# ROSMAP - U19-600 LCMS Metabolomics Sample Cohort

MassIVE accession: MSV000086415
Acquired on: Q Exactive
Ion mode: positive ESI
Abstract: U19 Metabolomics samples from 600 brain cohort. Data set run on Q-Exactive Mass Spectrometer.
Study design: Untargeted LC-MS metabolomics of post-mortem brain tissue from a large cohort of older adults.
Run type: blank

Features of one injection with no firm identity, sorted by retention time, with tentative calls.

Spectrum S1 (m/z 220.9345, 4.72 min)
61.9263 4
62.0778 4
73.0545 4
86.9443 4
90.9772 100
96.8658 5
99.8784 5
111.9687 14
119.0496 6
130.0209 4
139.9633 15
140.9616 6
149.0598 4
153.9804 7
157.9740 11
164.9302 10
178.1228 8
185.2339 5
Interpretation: Likely inorganic or metal-containing ion.

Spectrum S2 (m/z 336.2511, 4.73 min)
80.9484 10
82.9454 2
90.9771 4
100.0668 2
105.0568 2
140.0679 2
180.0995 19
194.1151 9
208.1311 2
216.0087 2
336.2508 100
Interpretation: The ion is C18H35NNaO3+. This scan alone may not settle the call.
Possible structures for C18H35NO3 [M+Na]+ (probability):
- 0.13 N-palmitoylglycine, CCCCCCCCCCCCCCCC(=O)NCC(=O)O
- 0.03 2-(dodecanoylamino)-4-methylpentanoic acid, CCCCCCCCCCCC(=O)NC(CC(C)C)C(=O)O
- 0.03 GABA-C14:0, CCCCCCCCCCCCCC(=O)NCCCC(=O)O
- 0.81 something else
Peak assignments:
- m/z 336.2508 C18H35NNaO3+ precursor
- m/z 208.1311 C10H19NNaO2+
- m/z 194.1151 C9H17NNaO2+
- m/z 180.0995 C8H15NNaO2+
- m/z 140.0679 C5H11NNaO2+

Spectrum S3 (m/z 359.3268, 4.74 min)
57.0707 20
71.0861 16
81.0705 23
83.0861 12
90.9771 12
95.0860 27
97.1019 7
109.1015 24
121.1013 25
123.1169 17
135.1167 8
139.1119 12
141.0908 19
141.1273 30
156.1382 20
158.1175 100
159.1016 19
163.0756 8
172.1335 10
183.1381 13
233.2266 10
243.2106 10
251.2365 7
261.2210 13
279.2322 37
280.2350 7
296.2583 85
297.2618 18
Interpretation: Best ion formula, uncertain: C20H43N2O3+.
Peak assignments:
- m/z 296.2583 C18H34NO2+ loss of C2H9NO
- m/z 233.2266 C17H29+
- m/z 183.1381 C11H19O2+
- m/z 172.1335 C9H18NO2+
- m/z 159.1016 C8H15O3+
- m/z 158.1175 C8H16NO2+
- m/z 156.1382 C9H18NO+
- m/z 141.1273 C9H17O+
- m/z 141.0908 C8H13O2+
- m/z 139.1119 C9H15O+
- m/z 135.1167 C10H15+
- m/z 123.1169 C9H15+
- m/z 121.1013 C9H13+
- m/z 109.1015 C8H13+
- m/z 97.1019 C7H13+
- m/z 95.0860 C7H11+
- m/z 83.0861 C6H11+
- m/z 81.0705 C6H9+
- m/z 71.0861 C5H11+
- m/z 57.0707 C4H9+

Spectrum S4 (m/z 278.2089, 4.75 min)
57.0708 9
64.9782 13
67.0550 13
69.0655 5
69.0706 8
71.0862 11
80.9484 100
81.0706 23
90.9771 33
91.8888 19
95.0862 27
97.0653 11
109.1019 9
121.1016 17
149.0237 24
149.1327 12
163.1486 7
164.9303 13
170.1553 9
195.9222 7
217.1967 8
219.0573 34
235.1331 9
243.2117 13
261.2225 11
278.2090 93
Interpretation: The ion is C15H29NNaO2+. Another ion of the same compound would help confirm this. Much of the strong signal is not assigned to this ion.

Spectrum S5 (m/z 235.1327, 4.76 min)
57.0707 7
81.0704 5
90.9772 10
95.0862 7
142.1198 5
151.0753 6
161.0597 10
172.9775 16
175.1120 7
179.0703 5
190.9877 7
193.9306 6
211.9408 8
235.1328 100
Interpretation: The ion is C14H19O3+. This scan alone may not settle the call.

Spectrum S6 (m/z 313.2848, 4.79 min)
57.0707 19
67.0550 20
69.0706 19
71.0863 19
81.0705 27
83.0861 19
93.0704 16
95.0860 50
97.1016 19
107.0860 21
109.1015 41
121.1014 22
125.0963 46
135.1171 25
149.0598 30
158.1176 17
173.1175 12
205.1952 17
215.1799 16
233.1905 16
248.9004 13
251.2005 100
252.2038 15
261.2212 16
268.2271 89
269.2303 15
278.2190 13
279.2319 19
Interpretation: Best ion formula, uncertain: C18H37N2O2+. Another ion of the same compound would help confirm this.
Peak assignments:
- m/z 268.2271 C16H30NO2+ loss of C2H7N
- m/z 205.1952 C15H25+
- m/z 158.1176 C8H16NO2+
- m/z 135.1171 C10H15+
- m/z 125.0963 C8H13O+
- m/z 121.1014 C9H13+
- m/z 109.1015 C8H13+
- m/z 107.0860 C8H11+
- m/z 97.1016 C7H13+
- m/z 95.0860 C7H11+
- m/z 93.0704 C7H9+
- m/z 83.0861 C6H11+
- m/z 81.0705 C6H9+
- m/z 71.0863 C5H11+
- m/z 69.0706 C5H9+
- m/z 67.0550 C5H7+
- m/z 57.0707 C4H9+

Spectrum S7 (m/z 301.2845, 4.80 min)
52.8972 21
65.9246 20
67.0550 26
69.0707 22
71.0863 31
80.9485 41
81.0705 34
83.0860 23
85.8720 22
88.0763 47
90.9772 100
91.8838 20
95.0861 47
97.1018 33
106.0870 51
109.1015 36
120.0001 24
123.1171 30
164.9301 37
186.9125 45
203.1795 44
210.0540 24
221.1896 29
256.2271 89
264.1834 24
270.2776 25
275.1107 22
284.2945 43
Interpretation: Best ion formula, uncertain: C17H37N2O2+. This scan alone may not settle the call. Much of the strong signal is not assigned to this ion.

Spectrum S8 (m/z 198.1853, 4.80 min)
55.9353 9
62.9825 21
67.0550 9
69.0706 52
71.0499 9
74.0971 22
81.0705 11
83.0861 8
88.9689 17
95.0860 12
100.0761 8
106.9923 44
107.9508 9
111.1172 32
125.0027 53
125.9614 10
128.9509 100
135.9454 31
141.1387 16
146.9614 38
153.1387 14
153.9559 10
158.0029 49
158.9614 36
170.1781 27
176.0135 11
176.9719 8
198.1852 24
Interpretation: Likely inorganic or metal-containing ion. This scan alone may not settle the call.

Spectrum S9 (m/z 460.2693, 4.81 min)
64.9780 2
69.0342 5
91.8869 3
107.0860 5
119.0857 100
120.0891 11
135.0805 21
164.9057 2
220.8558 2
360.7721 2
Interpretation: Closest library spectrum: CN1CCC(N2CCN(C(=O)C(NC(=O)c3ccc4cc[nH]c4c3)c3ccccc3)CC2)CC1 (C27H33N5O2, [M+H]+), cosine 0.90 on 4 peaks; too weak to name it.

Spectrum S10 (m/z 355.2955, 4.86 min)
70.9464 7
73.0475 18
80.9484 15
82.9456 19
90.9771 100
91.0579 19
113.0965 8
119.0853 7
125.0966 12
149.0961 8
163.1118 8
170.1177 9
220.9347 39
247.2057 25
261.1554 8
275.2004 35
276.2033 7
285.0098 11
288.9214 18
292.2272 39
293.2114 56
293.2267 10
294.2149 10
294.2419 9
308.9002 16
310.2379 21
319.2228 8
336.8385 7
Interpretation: Best ion formula, uncertain: C20H39N2O3+. Another ion of the same compound would help confirm this. Much of the strong signal is not assigned to this ion.

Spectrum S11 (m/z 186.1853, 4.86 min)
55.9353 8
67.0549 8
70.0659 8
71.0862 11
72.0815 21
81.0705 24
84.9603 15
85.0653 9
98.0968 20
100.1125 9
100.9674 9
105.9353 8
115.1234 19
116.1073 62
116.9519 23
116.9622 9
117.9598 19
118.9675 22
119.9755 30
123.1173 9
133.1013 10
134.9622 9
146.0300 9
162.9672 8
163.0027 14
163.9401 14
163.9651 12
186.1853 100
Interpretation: The ion is C11H24NO+.

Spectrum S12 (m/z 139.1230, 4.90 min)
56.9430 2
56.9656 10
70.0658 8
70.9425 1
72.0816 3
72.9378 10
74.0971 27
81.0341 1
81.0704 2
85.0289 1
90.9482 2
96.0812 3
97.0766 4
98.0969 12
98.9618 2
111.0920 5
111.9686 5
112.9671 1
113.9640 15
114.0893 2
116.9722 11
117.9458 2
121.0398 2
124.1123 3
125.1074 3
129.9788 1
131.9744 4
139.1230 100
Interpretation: Best ion formula, uncertain: C8H15N2+. This spectrum alone may not be enough to confirm it.
Peak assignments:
- m/z 139.1230 C8H15N2+ precursor
- m/z 125.1074 C7H13N2+ loss of CH2
- m/z 111.0920 C6H11N2+ loss of C2H4
- m/z 98.0969 C6H12N+ loss of C2H3N
- m/z 97.0766 C5H9N2+ loss of C3H6
- m/z 96.0812 C6H10N+ loss of C2H5N
- m/z 81.0704 C6H9+ loss of C2H6N2
- m/z 74.0971 C4H12N+ loss of C4H3N
- m/z 72.0816 C4H10N+ loss of C4H5N
- m/z 70.0658 C4H8N+ loss of C4H7N

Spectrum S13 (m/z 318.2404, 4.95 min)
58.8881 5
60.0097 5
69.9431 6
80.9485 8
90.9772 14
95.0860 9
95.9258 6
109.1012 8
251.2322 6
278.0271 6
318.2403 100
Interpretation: The ion is C18H33NNaO2+. Another ion of the same compound would help confirm this.

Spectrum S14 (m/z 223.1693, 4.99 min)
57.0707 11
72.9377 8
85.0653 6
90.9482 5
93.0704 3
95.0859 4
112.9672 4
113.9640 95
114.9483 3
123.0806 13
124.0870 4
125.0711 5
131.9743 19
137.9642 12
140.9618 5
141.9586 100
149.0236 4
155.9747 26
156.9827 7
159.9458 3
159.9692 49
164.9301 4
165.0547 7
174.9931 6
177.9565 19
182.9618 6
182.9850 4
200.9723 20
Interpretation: Ion C14H23O2+, likely [M+H]+ of C14H22O2; structure open. Much of the strong signal is not assigned to this ion.

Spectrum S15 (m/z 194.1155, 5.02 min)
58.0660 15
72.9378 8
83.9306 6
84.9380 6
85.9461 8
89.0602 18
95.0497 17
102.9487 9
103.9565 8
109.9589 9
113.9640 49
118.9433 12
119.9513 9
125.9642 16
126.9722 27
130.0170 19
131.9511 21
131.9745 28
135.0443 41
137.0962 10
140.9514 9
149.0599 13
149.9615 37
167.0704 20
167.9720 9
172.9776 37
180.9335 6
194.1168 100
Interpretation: Likely inorganic or metal-containing ion. This scan alone may not settle the call.
